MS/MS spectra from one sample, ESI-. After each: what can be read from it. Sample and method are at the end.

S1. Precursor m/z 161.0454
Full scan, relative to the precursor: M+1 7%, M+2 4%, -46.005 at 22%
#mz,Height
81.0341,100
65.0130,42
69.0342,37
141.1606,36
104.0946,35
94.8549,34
Tentative composition C6H9O5-. It comes off at 189 s. CE 35.

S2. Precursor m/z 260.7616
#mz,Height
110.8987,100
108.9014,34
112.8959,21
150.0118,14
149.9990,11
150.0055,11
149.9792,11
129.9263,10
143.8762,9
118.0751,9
Reads as inorganic or metal-containing ion. Estimated probability 0.80. It comes off at 171 s. CE 35.

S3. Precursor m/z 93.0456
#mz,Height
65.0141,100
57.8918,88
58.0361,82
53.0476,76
The ion is C5H5N2-. Possibly formed in the source. Some main peaks are unassigned, so the spectrum may be mixed. The spectrum may be mixed. It comes off at 190 s. CE 35.

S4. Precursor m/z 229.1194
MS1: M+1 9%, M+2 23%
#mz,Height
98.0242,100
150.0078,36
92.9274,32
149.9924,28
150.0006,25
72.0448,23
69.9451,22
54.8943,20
The ion is C10H17N2O4-. A better scan would help confirm this. Some main peaks are unassigned, so the spectrum may be mixed. It comes off at 191 s. CE 35.

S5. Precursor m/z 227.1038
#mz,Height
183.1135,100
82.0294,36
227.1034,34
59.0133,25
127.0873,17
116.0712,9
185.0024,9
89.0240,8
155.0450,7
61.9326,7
[M-H]- of C10H16N2O4; probably Pyroglutamylvaline, CC(C)C(NC(=O)C1CCC(=O)N1)C(=O)O or a near isomer. Class: Carboxylic acids and derivatives. Estimated probability 0.81. The spectrum may be mixed. It comes off at 164 s. CE 35.
Peak assignments: m/z 59.0133 C2H3O2- | m/z 82.0294 C4H4NO- | m/z 89.0240 C3H5O3- | m/z 116.0712 C5H10NO2- | m/z 127.0873 C6H11N2O- | m/z 155.0450 C6H7N2O3- (loss of C4H8O) | m/z 183.1135 C9H15N2O2- (loss of CO2) | m/z 227.1034 C10H15N2O4- (precursor)
Candidates for C10H16N2O4 [M-H]-, with the chance of each: 0.81 Pyroglutamylvaline, CC(C)C(NC(=O)C1CCC(=O)N1)C(=O)O | 0.04 2-[(5-oxopyrrolidine-2-carbonyl)amino]pentanoic acid, CCCC(NC(=O)C1CCC(=O)N1)C(=O)O | 0.15 not listed

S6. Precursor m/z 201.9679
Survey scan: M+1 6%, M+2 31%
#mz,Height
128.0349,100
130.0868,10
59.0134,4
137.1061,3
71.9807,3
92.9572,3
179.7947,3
No confident match or formula. It comes off at 188 s. CE 35.

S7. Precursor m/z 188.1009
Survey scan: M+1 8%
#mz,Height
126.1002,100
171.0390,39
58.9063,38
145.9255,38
The ion is C9H15O4-. What was isolated is the M+1 isotope of that ion. It comes off at 192 s. CE 35.

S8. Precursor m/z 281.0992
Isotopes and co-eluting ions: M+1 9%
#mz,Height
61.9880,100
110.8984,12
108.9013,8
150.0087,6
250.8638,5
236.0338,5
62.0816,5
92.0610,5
Tentative composition C9H17N2O8-. A better scan would help confirm this. Estimated probability 0.71. It comes off at 184 s. CE 35.

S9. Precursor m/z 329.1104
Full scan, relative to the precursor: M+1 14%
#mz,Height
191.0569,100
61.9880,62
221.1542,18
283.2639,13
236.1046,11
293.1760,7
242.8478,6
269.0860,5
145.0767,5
Formula candidates: C12H17N4O7- 0.78. Assuming C12H17N4O7-: assigned ions: 191.0569 C8H7N4O2-, 145.0767 C9H9N2-. It comes off at 163 s. CE 35.

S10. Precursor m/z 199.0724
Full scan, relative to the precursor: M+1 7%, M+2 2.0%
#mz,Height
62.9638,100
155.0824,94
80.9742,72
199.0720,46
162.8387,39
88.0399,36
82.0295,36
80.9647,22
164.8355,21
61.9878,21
Tentative composition C8H11N2O4-. It comes off at 187 s. CE 35.

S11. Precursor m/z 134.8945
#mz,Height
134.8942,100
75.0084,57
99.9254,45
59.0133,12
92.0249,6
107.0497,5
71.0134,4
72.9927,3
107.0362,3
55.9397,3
Unassigned. It comes off at 188 s. CE 35.

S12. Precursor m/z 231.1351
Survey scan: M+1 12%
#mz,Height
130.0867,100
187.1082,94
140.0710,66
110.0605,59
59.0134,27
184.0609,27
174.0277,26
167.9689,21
Tentative composition C10H19N2O4-. A better scan would help confirm this. Estimated probability 0.88. It comes off at 183 s. CE 35.
Peak assignments: m/z 59.0134 C2H3O2- | m/z 110.0605 C6H8NO- | m/z 130.0867 C6H12NO2- | m/z 140.0710 C7H10NO2- (loss of C3H9NO2) | m/z 187.1082 C8H15N2O3- (loss of C2H4O)
Candidates for C10H20N2O4 [M-H]-, with the chance of each: 0.13 Threonylleucine, CC(C)CC(NC(=O)C(N)C(C)O)C(=O)O | 0.12 Thr-Ile, CCC(C)C(NC(=O)C(N)C(C)O)C(=O)O | 0.75 not listed

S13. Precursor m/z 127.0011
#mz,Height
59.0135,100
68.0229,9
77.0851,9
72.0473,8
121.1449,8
Tentatively Glyceric acid, O=C(O)C(O)CO (C3H6O4, [M+Na-2H]-). This ion alone may not settle the call. Estimated probability 0.58. It comes off at 173 s. CE 35.
Peak assignments: m/z 59.0135 C2H3O2- (loss of CHNaO2)

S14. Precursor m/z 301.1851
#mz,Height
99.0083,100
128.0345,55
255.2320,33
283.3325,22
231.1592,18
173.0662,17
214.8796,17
Ion C15H26NO5-, likely [M-H]- of C15H27NO5; structure open. What was isolated is the M+1 isotope of that ion. Estimated probability 0.90. It comes off at 185 s. CE 35.

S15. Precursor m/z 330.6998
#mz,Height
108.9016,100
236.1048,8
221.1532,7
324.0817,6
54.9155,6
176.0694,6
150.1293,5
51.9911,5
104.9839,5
Reads as inorganic or metal-containing ion. A better scan would help confirm this. Estimated probability 0.78. It comes off at 178 s. CE 35.

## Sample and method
Organism: Vibrio cholerae
Acquired on: Thermo Fusion Orbitrap
Sample metadata: material: bacterial cells; method: hilic neg; strain: N16961 background; factor: mutanat; sample source: Bacterial origin
Study: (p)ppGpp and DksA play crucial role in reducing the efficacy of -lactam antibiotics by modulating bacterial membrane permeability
